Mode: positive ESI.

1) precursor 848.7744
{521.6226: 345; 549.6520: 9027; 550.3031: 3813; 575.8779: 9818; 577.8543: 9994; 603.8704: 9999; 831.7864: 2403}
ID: Tentative composition C53H102NO6+. This scan alone may not settle the call. Some main peaks are unassigned, so the spectrum may be mixed. tR 1663 s.

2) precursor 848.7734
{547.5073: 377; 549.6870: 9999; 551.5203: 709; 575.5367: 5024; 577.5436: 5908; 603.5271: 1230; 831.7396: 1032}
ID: Tentative composition C53H102NO6+. tR 1672 s.

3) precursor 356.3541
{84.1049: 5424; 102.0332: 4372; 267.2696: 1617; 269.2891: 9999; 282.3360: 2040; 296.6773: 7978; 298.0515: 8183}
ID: Tentative composition C22H46NO2+. Some main peaks are unassigned, so the spectrum may be mixed. tR 1662 s.

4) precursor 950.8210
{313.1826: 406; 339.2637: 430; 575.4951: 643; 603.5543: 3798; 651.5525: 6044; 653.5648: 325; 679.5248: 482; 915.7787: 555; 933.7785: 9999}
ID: Tentative composition C61H108NO6+. This scan alone may not settle the call. tR 1660 s.

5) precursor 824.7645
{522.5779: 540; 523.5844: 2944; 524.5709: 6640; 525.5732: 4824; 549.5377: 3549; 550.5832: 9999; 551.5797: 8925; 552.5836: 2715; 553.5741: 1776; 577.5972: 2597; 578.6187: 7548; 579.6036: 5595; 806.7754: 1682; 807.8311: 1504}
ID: Tentative composition C51H100NO6+. The selected precursor is its M+2 isotope peak. tR 1667 s.

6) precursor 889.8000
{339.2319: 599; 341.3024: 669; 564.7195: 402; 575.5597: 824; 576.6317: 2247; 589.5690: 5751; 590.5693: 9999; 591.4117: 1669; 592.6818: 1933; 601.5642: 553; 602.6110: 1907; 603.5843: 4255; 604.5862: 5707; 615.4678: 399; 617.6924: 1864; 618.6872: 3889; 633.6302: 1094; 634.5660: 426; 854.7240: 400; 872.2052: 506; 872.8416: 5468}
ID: Tentative composition C55H105N2O6+. Another ion of the same compound would help confirm this. tR 1675 s.

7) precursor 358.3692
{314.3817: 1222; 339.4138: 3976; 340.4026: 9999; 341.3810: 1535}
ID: Composition C22H48NO2+; not identified further. Some main peaks are unassigned, so the spectrum may be mixed. tR 1672 s.

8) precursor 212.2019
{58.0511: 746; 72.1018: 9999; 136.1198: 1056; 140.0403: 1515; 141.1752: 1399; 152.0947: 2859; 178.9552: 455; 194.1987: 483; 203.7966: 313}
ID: Tentative composition C13H26NO+. Some main peaks are unassigned, so the spectrum may be mixed. tR 1658 s.

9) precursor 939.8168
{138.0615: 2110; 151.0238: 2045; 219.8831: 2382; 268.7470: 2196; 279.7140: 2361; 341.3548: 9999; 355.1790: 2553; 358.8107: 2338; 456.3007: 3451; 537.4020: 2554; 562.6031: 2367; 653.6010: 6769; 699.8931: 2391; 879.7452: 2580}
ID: Tentative composition C59H107N2O6+. Another ion of the same compound would help confirm this. tR 1664 s.
Assigned peaks: 151.0238: C4H7O6+ | 341.3548: C21H45N2O+ | 355.1790: C21H25NO4+• | 456.3007: C27H40N2O4+• | 653.6010: C43H77N2O2+ | 879.7452: C57H99O6+ (loss of C2H8N2)

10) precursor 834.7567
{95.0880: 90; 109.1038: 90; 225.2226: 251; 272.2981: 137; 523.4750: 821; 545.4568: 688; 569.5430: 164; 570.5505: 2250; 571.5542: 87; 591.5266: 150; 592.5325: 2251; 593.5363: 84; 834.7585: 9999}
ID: Tentative composition C52H100NO6+. This scan alone may not settle the call. tR 1667 s.
Assigned peaks: 225.2226: C15H29O+ | 523.4750: C33H63O4+ | 570.5505: C35H72NO4+ | 592.5325: C37H70NO4+ | 834.7585: precursor

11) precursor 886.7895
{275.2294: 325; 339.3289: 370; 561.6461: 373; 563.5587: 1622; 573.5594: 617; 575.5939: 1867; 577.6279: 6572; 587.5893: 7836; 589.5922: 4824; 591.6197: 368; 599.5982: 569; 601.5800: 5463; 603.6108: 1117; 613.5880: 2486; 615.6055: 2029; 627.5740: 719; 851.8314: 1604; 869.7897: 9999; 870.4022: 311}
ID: Composition C56H104NO6+; not identified further. tR 1661 s.

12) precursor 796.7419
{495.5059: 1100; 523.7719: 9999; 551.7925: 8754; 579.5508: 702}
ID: Tentative composition C49H98NO6+. Some main peaks are unassigned, so the spectrum may be mixed. tR 1668 s.

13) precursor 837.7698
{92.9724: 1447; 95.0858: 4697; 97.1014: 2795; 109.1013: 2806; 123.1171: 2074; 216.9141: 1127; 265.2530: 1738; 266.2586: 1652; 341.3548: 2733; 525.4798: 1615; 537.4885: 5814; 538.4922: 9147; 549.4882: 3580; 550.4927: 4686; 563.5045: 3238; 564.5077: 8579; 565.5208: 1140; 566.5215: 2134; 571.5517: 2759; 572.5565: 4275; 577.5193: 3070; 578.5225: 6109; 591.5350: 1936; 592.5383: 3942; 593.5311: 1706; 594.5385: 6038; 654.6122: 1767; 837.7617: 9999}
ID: Tentative composition C51H101N2O6+. Another ion of the same compound would help confirm this. tR 1674 s.

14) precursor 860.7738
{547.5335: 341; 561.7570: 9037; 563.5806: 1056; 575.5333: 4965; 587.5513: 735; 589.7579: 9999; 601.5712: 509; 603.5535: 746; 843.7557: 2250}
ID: Tentative composition C54H102NO6+. Some main peaks are unassigned, so the spectrum may be mixed. tR 1655 s.

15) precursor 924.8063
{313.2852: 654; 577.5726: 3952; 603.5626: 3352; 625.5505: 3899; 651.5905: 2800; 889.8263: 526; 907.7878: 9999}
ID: Composition C59H106NO6+; not identified further. This scan alone may not settle the call. tR 1662 s.

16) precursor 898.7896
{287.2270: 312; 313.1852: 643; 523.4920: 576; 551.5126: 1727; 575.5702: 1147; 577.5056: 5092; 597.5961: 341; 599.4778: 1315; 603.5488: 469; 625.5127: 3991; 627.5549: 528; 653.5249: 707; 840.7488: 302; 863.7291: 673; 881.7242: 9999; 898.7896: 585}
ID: Tentative composition C57H104NO6+. This scan alone may not settle the call. Some main peaks are unassigned, so the spectrum may be mixed. tR 1659 s.

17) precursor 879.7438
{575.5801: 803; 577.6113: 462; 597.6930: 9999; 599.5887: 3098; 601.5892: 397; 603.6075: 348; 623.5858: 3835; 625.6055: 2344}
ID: Composition C55H100NaO6+; not identified further. This scan alone may not settle the call. tR 1673 s.

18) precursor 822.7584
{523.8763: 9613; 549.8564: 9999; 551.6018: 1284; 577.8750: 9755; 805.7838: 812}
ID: Tentative composition C51H100NO6+. This scan alone may not settle the call. Some main peaks are unassigned, so the spectrum may be mixed. tR 1665 s.

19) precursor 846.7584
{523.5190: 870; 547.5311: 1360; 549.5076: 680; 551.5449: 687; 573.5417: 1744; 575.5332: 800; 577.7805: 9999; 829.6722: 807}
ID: Tentative composition C53H100NO6+. Some main peaks are unassigned, so the spectrum may be mixed. tR 1657 s.

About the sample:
Organism or sample type: Homo sapiens
Acquired on: LTQ Orbitrap Velos
Run details: strain: HEK293T; material: cells; time: 48 h; treatment: viral protein NSP5 plasmid
Study: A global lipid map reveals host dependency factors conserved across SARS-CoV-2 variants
Tags: SARS-CoV-2, coronavirus, COVID-19, lipidomics, triacylglycerol, lipid droplets
